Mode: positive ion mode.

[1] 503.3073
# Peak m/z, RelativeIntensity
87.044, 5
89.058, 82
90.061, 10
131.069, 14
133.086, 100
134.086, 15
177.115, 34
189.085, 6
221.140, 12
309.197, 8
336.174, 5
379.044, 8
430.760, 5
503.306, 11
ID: The ion is C22H47O12+. This scan alone may not settle the call. Retention 46 s.

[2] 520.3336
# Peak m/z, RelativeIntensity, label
87.047, 15, 
89.059, 55, C4H9O2+
107.071, 14, C4H11O3+
133.086, 100, 
135.091, 8, 
177.113, 52, C11H15NO+•
221.139, 20, C13H19NO2+•
265.166, 20, C15H23NO3+•
283.177, 8, 
325.962, 8, 
415.246, 14, 
503.304, 76, C22H47O12+ (NH3 lost)
504.316, 20, 
520.333, 26, precursor
ID: The ion is C22H50NO12+. Retention 46 s.

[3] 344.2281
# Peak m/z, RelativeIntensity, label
89.060, 56, C4H9O2+
105.040, 10, 
133.086, 100, C6H13O3+
135.098, 11, 
147.064, 10, C6H11O4+
177.112, 48, C8H17O4+
178.112, 12, 
196.015, 9, 
221.138, 9, 
235.086, 8, 
295.983, 14, 
327.200, 82, C14H31O8+ (NH3 lost)
328.205, 37, 
344.226, 9, precursor
ID: Best structure, with high confidence: heptaethylene glycol, OCCOCCOCCOCCOCCOCCOCCO (C14H30O8, [M+NH4]+). This scan alone may not settle the call. Retention 46 s.
Structure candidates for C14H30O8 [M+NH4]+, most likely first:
heptaethylene glycol, OCCOCCOCCOCCOCCOCCOCCO, p=0.93
other, p=0.07

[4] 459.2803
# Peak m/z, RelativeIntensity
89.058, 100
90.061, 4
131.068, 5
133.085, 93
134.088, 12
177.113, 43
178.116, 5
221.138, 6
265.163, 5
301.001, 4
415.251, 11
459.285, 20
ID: The ion is C20H43O11+. This scan alone may not settle the call. Retention 46 s.

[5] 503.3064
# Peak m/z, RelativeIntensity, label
89.059, 89, C4H9O2+
99.993, 6, 
131.071, 9, 
133.086, 100, C6H13O3+
134.082, 9, 
175.093, 7, 
177.112, 55, C8H17O4+
221.136, 12, 
233.980, 7, 
250.157, 7, 
260.880, 6, 
278.154, 8, 
500.246, 8, 
503.309, 11, precursor
ID: [M+H]+ of C22H46O12, probably undecaethylene glycol, OCCOCCOCCOCCOCCOCCOCCOCCOCCOCCOCCO. This scan alone may not settle the call. Retention 46 s.
Structure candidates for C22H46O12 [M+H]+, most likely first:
undecaethylene glycol, OCCOCCOCCOCCOCCOCCOCCOCCOCCOCCOCCO, p=0.79
other, p=0.21

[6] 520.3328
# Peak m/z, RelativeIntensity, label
89.059, 60, C4H9O2+
131.071, 17, 
133.087, 47, 
155.065, 7, 
177.110, 29, 
221.135, 15, 
223.154, 8, C10H23O5+
265.159, 8, 
309.190, 8, 
437.231, 8, 
459.279, 11, C20H43O11+ (C2H7NO lost)
503.305, 100, C22H47O12+ (NH3 lost)
504.308, 10, 
520.332, 36, precursor
ID: The ion is C22H50NO12+. This scan alone may not settle the call. Retention 47 s.

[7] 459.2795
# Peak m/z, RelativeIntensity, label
87.043, 9, C4H7O2+
89.058, 100, C4H9O2+
90.063, 12, 
133.085, 96, C6H13O3+
175.095, 4, C8H15O4+
177.113, 36, 
221.140, 5, 
327.195, 4, 
415.247, 10, 
459.274, 7, precursor
ID: [M+H]+ of C20H42O11, probably decaethylene glycol, OCCOCCOCCOCCOCCOCCOCCOCCOCCOCCO. Class: Organooxygen compounds. This scan alone may not settle the call. Retention 47 s.
Structure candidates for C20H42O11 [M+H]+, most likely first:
decaethylene glycol, OCCOCCOCCOCCOCCOCCOCCOCCOCCOCCO, p=0.79
other, p=0.21

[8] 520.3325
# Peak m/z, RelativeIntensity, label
87.045, 6, 
89.059, 68, C4H9O2+
131.067, 8, 
133.085, 100, C6H13O3+
177.111, 61, C8H17O4+
178.120, 6, 
207.127, 6, 
221.137, 9, C10H21O5+
283.178, 6, 
327.197, 7, 
437.235, 6, 
503.307, 75, 
504.302, 15, 
520.331, 26, precursor
ID: [M+NH4]+ of C22H46O12, probably undecaethylene glycol, OCCOCCOCCOCCOCCOCCOCCOCCOCCOCCOCCO. This scan alone may not settle the call. Retention 48 s.
Structure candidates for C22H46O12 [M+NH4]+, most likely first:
undecaethylene glycol, OCCOCCOCCOCCOCCOCCOCCOCCOCCOCCOCCO, p=0.78
other, p=0.22

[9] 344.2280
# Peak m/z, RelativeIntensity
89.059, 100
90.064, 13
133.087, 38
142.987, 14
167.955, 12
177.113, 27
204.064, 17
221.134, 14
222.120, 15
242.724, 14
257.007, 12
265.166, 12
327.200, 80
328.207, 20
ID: [M+NH4]+ of C14H30O8; best candidate, uncertain: heptaethylene glycol, OCCOCCOCCOCCOCCOCCOCCO. Retention 49 s.

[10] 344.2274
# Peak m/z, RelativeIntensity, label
87.042, 17, 
89.059, 53, C4H9O2+
90.062, 8, 
104.039, 7, 
107.069, 9, C4H11O3+
133.085, 93, C6H13O3+
177.112, 56, 
215.142, 8, 
221.129, 10, 
301.038, 8, 
303.238, 7, 
319.034, 8, 
327.199, 100, C14H31O8+ (NH3 lost)
328.200, 13, 
ID: [M+NH4]+ of C14H30O8; best candidate, uncertain: heptaethylene glycol, OCCOCCOCCOCCOCCOCCOCCO. This scan alone may not settle the call. Retention 49 s.
Structure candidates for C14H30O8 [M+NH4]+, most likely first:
heptaethylene glycol, OCCOCCOCCOCCOCCOCCOCCO, p=0.54
other, p=0.46

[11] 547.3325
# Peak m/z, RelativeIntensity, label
89.038, 7, C7H5+
89.059, 77, C4H9O2+
95.049, 7, C6H7O+
113.057, 7, 
133.086, 100, C6H13O3+
165.004, 7, 
177.111, 49, C8H17O4+
219.079, 7, C16H11O+
219.120, 14, 
221.134, 8, 
265.164, 12, C12H25O6+
453.212, 7, 
460.299, 7, 
547.328, 18, precursor
ID: [M+H]+ of C24H50O13, probably dodecaethylene glycol, OCCOCCOCCOCCOCCOCCOCCOCCOCCOCCOCCOCCO. Retention 49 s.
Structure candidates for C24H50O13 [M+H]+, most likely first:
dodecaethylene glycol, OCCOCCOCCOCCOCCOCCOCCOCCOCCOCCOCCOCCO, p=0.83
other, p=0.17

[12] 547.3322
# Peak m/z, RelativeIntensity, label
87.043, 14, C4H7O2+
89.059, 84, C4H9O2+
107.068, 11, 
133.085, 100, C6H13O3+
134.086, 7, 
151.093, 4, 
175.098, 4, 
177.112, 46, C8H17O4+
178.114, 8, 
221.138, 13, C10H21O5+
269.086, 5, C9H17O9+
309.196, 6, 
503.310, 6, 
547.337, 14, 
ID: [M+H]+ of C24H50O13; best candidate, uncertain: dodecaethylene glycol, OCCOCCOCCOCCOCCOCCOCCOCCOCCOCCOCCOCCO. Class: Organooxygen compounds. Retention 50 s.
Structure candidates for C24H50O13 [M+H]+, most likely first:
dodecaethylene glycol, OCCOCCOCCOCCOCCOCCOCCOCCOCCOCCOCCOCCO, p=0.67
other, p=0.33

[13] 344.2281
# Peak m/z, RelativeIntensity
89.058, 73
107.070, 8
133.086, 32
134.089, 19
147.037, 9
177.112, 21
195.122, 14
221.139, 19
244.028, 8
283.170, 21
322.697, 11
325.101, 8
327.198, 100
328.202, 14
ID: Best ion formula, uncertain: C14H34NO8+. This scan alone may not settle the call. Retention 51 s.

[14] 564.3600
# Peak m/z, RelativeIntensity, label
87.043, 8, C4H7O2+
89.058, 55, C4H9O2+
133.086, 100, C6H13O3+
175.097, 8, 
177.111, 56, C8H17O4+
221.135, 11, 
265.164, 10, C12H25O6+
283.174, 9, C12H27O7+
309.189, 8, C14H29O7+
441.264, 7, 
482.261, 11, 
547.335, 93, 
548.334, 30, 
564.359, 39, precursor
ID: [M+NH4]+ of C24H50O13, probably dodecaethylene glycol, OCCOCCOCCOCCOCCOCCOCCOCCOCCOCCOCCOCCO. This scan alone may not settle the call. Retention 52 s.
Structure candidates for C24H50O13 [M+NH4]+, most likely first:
dodecaethylene glycol, OCCOCCOCCOCCOCCOCCOCCOCCOCCOCCOCCOCCO, p=0.78
other, p=0.22

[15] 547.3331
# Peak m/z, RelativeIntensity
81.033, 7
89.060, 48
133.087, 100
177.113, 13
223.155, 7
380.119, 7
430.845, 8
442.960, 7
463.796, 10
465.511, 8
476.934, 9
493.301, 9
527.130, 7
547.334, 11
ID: The ion is C24H51O13+. Retention 53 s.

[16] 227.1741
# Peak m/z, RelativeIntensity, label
78.062, 8, 
113.963, 16, 
114.090, 100, C6H12NO+
115.960, 9, 
117.975, 12, 
119.977, 8, 
145.932, 14, 
161.969, 16, 
163.106, 12, 
173.998, 9, 
181.951, 17, 
185.987, 9, 
186.984, 9, 
222.939, 9, 
ID: Best ion formula, uncertain: C12H23N2O2+. This scan alone may not settle the call. Retention 59 s.

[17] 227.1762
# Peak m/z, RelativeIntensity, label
114.091, 100, C6H12NO+
115.980, 8, 
116.969, 9, 
117.978, 11, 
118.940, 13, 
128.939, 10, 
130.966, 11, 
131.975, 15, 
133.974, 11, 
159.968, 13, 
186.963, 12, 
203.923, 13, 
204.962, 9, 
216.989, 10, 
ID: Best ion formula, uncertain: C12H23N2O2+. This scan alone may not settle the call. Retention 60 s.

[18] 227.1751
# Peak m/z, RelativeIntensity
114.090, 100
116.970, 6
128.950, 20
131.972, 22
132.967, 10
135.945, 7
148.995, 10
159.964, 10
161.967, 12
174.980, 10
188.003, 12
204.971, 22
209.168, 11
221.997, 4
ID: Best ion formula, uncertain: C12H23N2O2+. Much of the strong signal is not assigned to this ion. Retention 62 s.

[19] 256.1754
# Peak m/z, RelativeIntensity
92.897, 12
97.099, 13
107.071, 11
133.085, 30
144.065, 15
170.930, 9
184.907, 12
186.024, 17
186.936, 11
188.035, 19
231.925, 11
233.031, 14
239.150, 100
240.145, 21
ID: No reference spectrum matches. No confident formula. Retention 64 s.

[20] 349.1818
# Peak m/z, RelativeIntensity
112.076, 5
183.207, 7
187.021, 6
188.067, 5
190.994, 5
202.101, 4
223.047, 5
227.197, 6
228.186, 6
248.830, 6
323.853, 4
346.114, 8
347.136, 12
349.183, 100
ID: Best ion formula, uncertain: C14H30NaO8+. This ion alone may not settle the call. Retention 66 s.

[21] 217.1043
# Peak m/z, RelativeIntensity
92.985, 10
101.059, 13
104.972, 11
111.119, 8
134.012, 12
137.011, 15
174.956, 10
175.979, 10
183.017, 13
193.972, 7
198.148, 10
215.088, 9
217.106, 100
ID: Best ion formula, uncertain: C9H14N4NaO+. This scan alone may not settle the call. Retention 71 s.

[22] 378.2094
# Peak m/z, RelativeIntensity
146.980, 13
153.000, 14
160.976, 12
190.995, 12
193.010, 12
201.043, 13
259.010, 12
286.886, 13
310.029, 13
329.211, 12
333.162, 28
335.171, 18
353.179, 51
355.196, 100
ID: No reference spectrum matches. No confident formula. Retention 72 s.

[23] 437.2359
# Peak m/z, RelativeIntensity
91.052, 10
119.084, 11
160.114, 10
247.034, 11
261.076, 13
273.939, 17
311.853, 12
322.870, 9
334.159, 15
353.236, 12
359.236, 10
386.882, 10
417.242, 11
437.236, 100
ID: Best ion formula, uncertain: C18H38NaO10+. This ion alone may not settle the call. Retention 72 s.

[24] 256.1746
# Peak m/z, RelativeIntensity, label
89.059, 29, C4H9O2+
90.060, 9, 
117.052, 11, 
131.968, 9, 
133.086, 40, 
134.087, 12, 
151.098, 13, C9H13NO+•
173.159, 13, 
188.036, 17, 
191.056, 8, 
203.936, 11, 
205.033, 9, 
211.004, 9, 
239.149, 100, C10H23O6+ (NH3 lost)
ID: Best ion formula, uncertain: C10H26NO6+. This ion alone may not settle the call. Retention 77 s.

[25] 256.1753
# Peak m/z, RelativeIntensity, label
89.062, 22, 
113.965, 8, 
129.089, 10, 
133.085, 38, C6H13O3+
135.116, 10, 
151.098, 11, C9H13NO+•
176.974, 14, 
177.113, 24, 
187.940, 7, 
196.096, 8, 
203.057, 9, 
213.924, 11, 
231.935, 10, 
239.148, 100, C10H23O6+ (NH3 lost)
ID: Best ion formula, uncertain: C10H26NO6+. This ion alone may not settle the call. Retention 78 s.

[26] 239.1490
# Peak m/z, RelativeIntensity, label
89.059, 100, C4H9O2+
105.046, 6, 
107.068, 14, 
119.088, 7, 
126.982, 7, 
133.084, 69, 
143.997, 5, 
154.921, 6, 
169.934, 5, 
170.054, 6, 
177.108, 8, 
195.122, 10, C8H19O5+ (C2H4O lost)
215.928, 5, 
239.148, 13, precursor
ID: [M+H]+ of C10H22O6, probably pentaethylene glycol, OCCOCCOCCOCCOCCO. Class: Organooxygen compounds. This scan alone may not settle the call. Retention 79 s.
Structure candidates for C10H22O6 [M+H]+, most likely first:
pentaethylene glycol, OCCOCCOCCOCCOCCO, p=0.83
other, p=0.17

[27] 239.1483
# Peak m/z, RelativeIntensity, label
89.059, 100, C4H9O2+
97.100, 6, C7H13+
133.084, 50, C6H13O3+
177.111, 11, C8H17O4+ (C2H6O2 lost)
195.124, 12, 
205.047, 5, 
239.150, 31, precursor
ID: [M+H]+ of C10H22O6, probably pentaethylene glycol, OCCOCCOCCOCCOCCO. This scan alone may not settle the call. Retention 80 s.
Structure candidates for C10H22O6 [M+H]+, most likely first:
pentaethylene glycol, OCCOCCOCCOCCOCCO, p=0.86
other, p=0.14

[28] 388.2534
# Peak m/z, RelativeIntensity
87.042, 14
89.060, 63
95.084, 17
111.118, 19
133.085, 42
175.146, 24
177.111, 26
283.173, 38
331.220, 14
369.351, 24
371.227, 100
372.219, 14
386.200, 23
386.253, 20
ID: [M+NH4]+ of C16H34O9, probably Octaethylene glycol, OCCOCCOCCOCCOCCOCCOCCOCCO. Retention 94 s.

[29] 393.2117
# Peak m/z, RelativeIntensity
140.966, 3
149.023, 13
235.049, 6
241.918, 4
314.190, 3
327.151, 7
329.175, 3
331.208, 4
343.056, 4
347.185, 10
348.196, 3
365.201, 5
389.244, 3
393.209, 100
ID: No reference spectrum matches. No confident formula. Retention 99 s.

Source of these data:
Organism: Homo sapiens
Mass spectrometer: maXis
Sample: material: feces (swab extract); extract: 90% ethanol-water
Data set: AMG Veg 500 09222016
Keywords: fecal, American Gut, plant eaters
